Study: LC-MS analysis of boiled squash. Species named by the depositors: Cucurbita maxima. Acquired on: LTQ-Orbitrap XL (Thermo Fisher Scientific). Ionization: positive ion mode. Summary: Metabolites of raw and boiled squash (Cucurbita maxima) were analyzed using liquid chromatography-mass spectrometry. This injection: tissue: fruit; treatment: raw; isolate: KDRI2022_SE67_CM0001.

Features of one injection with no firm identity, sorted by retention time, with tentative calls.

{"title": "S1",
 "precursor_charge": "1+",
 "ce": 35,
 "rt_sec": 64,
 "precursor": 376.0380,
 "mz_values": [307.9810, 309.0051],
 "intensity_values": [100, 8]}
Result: The ion is C15H17Cl3N3O2+. A better scan would help confirm this.

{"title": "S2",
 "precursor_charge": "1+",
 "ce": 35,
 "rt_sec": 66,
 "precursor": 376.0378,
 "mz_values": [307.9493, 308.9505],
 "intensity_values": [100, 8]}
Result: Ion formula probably C15H17Cl3N3O2+. A better scan would help confirm this. Much of the strong signal is not assigned to this ion.

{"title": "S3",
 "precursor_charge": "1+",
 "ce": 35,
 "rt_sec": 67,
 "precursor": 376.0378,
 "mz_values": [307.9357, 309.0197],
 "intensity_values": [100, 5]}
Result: The ion is C15H17Cl3N3O2+. A better scan would help confirm this. Much of the strong signal is not assigned to this ion.

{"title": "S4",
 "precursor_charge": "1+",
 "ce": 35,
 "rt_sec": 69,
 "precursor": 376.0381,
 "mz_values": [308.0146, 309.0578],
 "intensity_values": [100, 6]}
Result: [M+H]+ of C15H16Cl3N3O2, probably Prochloraz, CCCN(CCOc1c(Cl)cc(Cl)cc1Cl)C(=O)n1ccnc1. A better scan would help confirm this.
Structure candidates for C15H16Cl3N3O2 [M+H]+, most likely first: 82% Prochloraz, CCCN(CCOc1c(Cl)cc(Cl)cc1Cl)C(=O)n1ccnc1; 18% something else
Fragment ions: m/z 309.0578 C15H15Cl2N2O+ (loss of H2ClNO); m/z 308.0146 C11H13Cl3N3O+ (loss of C4H4O)

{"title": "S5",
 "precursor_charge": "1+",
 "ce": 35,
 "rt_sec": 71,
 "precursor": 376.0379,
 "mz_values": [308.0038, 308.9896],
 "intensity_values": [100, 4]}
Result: Ion formula probably C15H17Cl3N3O2+. Much of the strong signal is not assigned to this ion.

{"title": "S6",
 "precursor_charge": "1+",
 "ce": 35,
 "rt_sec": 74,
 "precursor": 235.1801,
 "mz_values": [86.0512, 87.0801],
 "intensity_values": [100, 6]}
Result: Ion formula probably C14H23N2O+. Much of the strong signal is not assigned to this ion.

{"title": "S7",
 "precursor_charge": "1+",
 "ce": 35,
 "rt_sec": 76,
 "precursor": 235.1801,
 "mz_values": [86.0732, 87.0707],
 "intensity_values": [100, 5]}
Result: Ion formula probably C14H23N2O+.

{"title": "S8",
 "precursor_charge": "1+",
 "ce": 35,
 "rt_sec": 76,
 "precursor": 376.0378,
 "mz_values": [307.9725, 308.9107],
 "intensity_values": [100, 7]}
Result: [M+H]+ of C15H16Cl3N3O2; a weak lead is Prochloraz, CCCN(CCOc1c(Cl)cc(Cl)cc1Cl)C(=O)n1ccnc1 or something close to it.
Structure candidates for C15H16Cl3N3O2 [M+H]+, most likely first: 47% Prochloraz, CCCN(CCOc1c(Cl)cc(Cl)cc1Cl)C(=O)n1ccnc1; 53% something else
Fragment ions: m/z 307.9725 C10H9Cl3N3O2+ (loss of C5H8)

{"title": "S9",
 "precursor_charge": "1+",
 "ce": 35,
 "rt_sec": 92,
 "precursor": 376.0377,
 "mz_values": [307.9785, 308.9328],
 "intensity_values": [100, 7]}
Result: Ion formula probably C15H17Cl3N3O2+. A better scan would help confirm this.

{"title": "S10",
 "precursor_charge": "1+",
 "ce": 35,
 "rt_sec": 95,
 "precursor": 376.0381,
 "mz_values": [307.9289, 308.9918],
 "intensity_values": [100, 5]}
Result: Ion formula probably C15H17Cl3N3O2+. A better scan would help confirm this. Much of the strong signal is not assigned to this ion.

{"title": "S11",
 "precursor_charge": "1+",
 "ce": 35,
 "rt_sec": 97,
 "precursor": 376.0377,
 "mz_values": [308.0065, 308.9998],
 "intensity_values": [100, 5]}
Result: Ion formula probably C15H17Cl3N3O2+. A better scan would help confirm this. Much of the strong signal is not assigned to this ion.

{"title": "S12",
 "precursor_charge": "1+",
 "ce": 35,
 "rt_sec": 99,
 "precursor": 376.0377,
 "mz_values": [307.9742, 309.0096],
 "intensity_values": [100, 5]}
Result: [M+H]+ of C15H16Cl3N3O2; probably Prochloraz, CCCN(CCOc1c(Cl)cc(Cl)cc1Cl)C(=O)n1ccnc1 or a near isomer. A better scan would help confirm this.
Structure candidates for C15H16Cl3N3O2 [M+H]+, most likely first: 16% Prochloraz, CCCN(CCOc1c(Cl)cc(Cl)cc1Cl)C(=O)n1ccnc1; 84% something else
Fragment ions: m/z 307.9742 C10H9Cl3N3O2+ (loss of C5H8)

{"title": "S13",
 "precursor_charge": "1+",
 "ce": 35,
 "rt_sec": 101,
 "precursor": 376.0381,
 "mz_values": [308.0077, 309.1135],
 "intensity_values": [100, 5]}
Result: Ion formula probably C15H17Cl3N3O2+. Much of the strong signal is not assigned to this ion.

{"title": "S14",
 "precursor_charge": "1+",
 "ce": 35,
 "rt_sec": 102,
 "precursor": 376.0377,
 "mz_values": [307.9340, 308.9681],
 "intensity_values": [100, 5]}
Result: Ion formula probably C15H17Cl3N3O2+. A better scan would help confirm this. Much of the strong signal is not assigned to this ion.

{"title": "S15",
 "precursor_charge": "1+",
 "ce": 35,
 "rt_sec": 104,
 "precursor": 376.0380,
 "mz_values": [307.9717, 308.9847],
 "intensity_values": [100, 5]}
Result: Ion formula probably C15H17Cl3N3O2+. A better scan would help confirm this. Much of the strong signal is not assigned to this ion.

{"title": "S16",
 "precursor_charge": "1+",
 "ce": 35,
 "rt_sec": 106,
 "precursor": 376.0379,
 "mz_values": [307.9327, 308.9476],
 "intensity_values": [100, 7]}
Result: Ion formula probably C15H17Cl3N3O2+. A better scan would help confirm this. Much of the strong signal is not assigned to this ion.
